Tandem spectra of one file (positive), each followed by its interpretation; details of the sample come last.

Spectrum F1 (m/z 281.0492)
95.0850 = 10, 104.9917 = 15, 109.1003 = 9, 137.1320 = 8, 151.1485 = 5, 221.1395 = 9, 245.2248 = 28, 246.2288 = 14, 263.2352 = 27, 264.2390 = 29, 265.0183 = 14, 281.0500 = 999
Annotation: Low-mass fragments fit 95.0850 C7H11+. Eluted at 34.9 min.

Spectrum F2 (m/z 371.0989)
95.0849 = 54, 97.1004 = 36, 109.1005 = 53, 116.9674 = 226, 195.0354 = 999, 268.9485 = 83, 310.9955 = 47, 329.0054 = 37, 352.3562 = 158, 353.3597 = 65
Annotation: Low-mass fragments fit 109.1005 C8H13+, 95.0849 C7H11+. Eluted at 34.4 min.

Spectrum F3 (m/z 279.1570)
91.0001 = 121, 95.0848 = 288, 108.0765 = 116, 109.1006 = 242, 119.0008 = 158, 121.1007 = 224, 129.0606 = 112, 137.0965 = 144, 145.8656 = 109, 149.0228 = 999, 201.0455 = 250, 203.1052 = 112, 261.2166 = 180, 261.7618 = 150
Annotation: Ion C16H23O4+, likely [M+H]+ of C16H22O4; structure open. Likely class: Benzene and substituted derivatives. A better scan would help confirm this. Confidence 0.79. Eluted at 34.3 min.
Fragment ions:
- m/z 203.1052 C13H15O2+ (loss of C3H8O2)
- m/z 149.0228 C8H5O3+
- m/z 137.0965 C9H13O+
- m/z 121.1007 C9H13+
- m/z 109.1006 C8H13+
- m/z 95.0848 C7H11+
Chance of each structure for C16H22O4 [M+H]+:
- Dibutyl phthalate, CCCCOC(=O)c1ccccc1C(=O)OCCCC (0.08)
- Diisobutyl phthalate, CC(C)COC(=O)c1ccccc1C(=O)OCC(C)C (0.03)
- something else (0.89)

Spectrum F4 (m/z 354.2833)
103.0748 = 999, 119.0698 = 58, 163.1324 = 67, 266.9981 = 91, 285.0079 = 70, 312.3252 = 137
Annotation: Ion formula probably C17H40NO6+. Likely class: Organooxygen compounds. Confidence 0.68. Eluted at 36.4 min.
Fragment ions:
- m/z 163.1324 C8H19O3+
- m/z 119.0698 C5H11O3+
- m/z 103.0748 C5H11O2+
Chance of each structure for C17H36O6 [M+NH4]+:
- CCCCOCCOCCOCOCCOCCOCCCC (0.31)
- something else (0.69)

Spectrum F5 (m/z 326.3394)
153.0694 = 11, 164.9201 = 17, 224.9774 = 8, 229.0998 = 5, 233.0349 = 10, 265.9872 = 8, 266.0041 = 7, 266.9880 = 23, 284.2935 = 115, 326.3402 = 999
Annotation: Ion formula probably C21H44NO+. Confidence 0.85. Eluted at 35.4 min.
Fragment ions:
- m/z 326.3402 precursor
- m/z 284.2935 C18H38NO+ (loss of C3H6)
Chance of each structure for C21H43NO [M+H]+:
- N-propan-2-yloctadecanamide, CCCCCCCCCCCCCCCCCC(=O)NC(C)C (0.11)
- 16-methyl-N-propan-2-ylheptadecanamide, CC(C)CCCCCCCCCCCCCCC(=O)NC(C)C (0.04)
- something else (0.85)

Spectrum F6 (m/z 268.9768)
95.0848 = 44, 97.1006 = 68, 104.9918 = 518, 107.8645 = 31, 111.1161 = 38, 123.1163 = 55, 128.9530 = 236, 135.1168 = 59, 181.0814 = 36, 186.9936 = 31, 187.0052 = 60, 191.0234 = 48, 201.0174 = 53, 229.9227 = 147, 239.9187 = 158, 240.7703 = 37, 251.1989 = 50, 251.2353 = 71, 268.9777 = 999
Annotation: Not annotated. Eluted at 34.8 min.

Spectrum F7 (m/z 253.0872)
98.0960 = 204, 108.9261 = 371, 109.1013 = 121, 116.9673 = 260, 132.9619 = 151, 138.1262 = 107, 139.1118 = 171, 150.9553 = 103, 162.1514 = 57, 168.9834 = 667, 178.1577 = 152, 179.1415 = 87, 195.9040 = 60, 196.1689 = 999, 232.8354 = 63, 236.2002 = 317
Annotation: No annotation. Eluted at 35.4 min.

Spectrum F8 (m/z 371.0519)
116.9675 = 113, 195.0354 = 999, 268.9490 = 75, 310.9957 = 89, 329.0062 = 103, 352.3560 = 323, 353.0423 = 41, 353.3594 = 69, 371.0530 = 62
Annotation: Likely metal adduct ion. Confidence 0.78. Eluted at 36.2 min.

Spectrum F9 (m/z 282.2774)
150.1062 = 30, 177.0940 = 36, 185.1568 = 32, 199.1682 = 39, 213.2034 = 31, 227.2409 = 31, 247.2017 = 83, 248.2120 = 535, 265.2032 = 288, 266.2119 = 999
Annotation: Ion formula probably C18H36NO+. Much of the strong signal is not assigned to this ion. Eluted at 35.9 min.

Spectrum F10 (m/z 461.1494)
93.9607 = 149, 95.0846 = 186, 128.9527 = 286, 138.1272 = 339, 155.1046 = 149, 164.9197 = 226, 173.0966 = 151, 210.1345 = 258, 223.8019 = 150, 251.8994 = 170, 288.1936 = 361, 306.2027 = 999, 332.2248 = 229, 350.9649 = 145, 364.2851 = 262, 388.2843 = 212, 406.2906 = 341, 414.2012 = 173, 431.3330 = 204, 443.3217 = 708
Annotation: Low-mass fragments fit 138.1272 C9H16N+, 95.0846 C7H11+. Eluted at 34.9 min.

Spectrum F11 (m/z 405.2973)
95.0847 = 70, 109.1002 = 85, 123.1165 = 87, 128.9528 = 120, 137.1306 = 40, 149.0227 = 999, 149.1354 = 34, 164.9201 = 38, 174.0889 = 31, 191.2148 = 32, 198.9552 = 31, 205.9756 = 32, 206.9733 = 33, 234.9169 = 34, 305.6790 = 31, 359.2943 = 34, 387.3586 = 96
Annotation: Ion formula probably C25H41O4+. Likely class: Benzene and substituted derivatives. A better scan would help confirm this. Confidence 0.73. Eluted at 34.6 min.
Fragment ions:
- m/z 149.0227 C8H5O3+
- m/z 123.1165 C9H15+
- m/z 109.1002 C8H13+
- m/z 95.0847 C7H11+

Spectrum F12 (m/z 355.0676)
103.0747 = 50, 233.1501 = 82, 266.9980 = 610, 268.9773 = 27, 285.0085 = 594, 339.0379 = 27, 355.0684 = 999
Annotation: Likely siloxane background ion. Confidence 0.95. Eluted at 35.2 min.

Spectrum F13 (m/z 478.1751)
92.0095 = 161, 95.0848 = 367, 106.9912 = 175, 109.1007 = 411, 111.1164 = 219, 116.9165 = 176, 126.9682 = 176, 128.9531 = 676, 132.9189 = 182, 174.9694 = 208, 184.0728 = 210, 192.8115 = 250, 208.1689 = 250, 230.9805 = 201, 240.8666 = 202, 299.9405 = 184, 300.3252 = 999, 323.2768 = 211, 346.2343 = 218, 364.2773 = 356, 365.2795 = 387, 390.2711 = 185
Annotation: Low-mass fragments fit 111.1164 C8H15+, 109.1007 C8H13+, 95.0848 C7H11+. Eluted at 35.2 min.

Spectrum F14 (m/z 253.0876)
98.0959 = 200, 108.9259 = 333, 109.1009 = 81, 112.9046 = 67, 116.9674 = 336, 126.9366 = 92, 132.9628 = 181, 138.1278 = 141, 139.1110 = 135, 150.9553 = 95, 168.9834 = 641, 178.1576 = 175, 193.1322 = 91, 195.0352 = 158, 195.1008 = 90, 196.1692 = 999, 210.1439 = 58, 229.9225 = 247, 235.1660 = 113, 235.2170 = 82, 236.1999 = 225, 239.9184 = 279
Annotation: Low-mass fragments fit 139.1110 C9H15O+, 109.1009 C8H13+. Eluted at 36.3 min.

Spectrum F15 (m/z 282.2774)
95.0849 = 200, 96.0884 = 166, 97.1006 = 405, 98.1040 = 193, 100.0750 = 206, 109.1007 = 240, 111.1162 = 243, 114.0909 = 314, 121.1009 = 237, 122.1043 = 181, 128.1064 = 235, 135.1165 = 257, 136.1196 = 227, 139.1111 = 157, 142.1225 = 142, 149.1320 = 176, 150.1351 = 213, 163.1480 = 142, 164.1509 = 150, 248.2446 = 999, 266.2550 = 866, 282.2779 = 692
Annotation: The ion is C18H36NO+. Eluted at 35.9 min.

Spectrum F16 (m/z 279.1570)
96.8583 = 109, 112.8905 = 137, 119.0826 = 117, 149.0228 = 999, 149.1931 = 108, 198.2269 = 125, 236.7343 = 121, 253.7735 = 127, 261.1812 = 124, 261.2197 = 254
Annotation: Ion C16H23O4+, likely [M+H]+ of C16H22O4; structure open. Eluted at 35.5 min.

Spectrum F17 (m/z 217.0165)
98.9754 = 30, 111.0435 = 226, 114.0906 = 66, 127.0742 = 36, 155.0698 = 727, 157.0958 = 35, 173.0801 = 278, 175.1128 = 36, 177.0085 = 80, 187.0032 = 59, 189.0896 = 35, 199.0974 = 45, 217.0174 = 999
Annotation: Low-mass fragments fit 111.0435 C6H7O2+. Eluted at 35.5 min.

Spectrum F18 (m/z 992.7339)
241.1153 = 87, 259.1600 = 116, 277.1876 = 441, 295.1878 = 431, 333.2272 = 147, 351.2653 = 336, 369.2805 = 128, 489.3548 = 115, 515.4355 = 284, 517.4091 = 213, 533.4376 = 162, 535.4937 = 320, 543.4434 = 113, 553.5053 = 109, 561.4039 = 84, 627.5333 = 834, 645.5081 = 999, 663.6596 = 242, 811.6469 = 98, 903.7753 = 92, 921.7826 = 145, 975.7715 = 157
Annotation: Ion formula probably C57H102NO12+. A better scan would help confirm this. Confidence 0.72. Eluted at 36.3 min.
Fragment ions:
- m/z 811.6469 C44H91O12+
- m/z 645.5081 C40H69O6+
- m/z 627.5333 C41H71O4+
- m/z 517.4091 C29H57O7+
- m/z 489.3548 C30H49O5+
- m/z 333.2272 C17H33O6+

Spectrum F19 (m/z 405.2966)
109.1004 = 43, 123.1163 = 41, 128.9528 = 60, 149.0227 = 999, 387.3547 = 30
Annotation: Ion formula probably C25H41O4+. Likely class: Benzene and substituted derivatives. Confidence 0.69. Eluted at 35.6 min.
Fragment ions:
- m/z 149.0227 C8H5O3+
- m/z 123.1163 C9H15+
- m/z 109.1004 C8H13+

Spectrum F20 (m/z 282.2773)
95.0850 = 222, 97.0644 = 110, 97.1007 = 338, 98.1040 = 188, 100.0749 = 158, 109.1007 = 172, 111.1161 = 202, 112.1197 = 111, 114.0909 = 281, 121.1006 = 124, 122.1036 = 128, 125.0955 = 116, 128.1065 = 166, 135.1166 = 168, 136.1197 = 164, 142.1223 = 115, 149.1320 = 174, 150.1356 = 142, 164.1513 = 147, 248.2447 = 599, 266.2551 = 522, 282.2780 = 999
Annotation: The ion is C18H36NO+. Eluted at 34.6 min.

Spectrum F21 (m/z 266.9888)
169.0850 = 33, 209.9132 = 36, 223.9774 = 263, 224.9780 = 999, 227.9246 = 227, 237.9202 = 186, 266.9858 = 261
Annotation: Likely inorganic or metal-containing ion. Confidence 0.80. Eluted at 35.8 min.

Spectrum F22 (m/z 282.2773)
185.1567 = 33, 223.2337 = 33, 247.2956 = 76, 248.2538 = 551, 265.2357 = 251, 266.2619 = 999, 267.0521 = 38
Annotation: Ion formula probably C18H36NO+. Eluted at 34.6 min.

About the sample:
Organism: Homo sapiens
Mass spectrometer: LTQ Orbitrap Velos
Study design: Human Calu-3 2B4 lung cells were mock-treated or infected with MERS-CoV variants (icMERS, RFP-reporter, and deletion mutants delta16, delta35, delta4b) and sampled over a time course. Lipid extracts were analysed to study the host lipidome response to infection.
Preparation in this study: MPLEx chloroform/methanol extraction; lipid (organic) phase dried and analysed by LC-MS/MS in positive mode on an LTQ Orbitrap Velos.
Treatment: MERS-CoV expressing RFP infection
Method: lipidomics, positive mode
Time: 0 hours
Material: Calu-3 2B4 cells
Study: Human Calu-3 cell lipidome response to an icMERS coronavirus
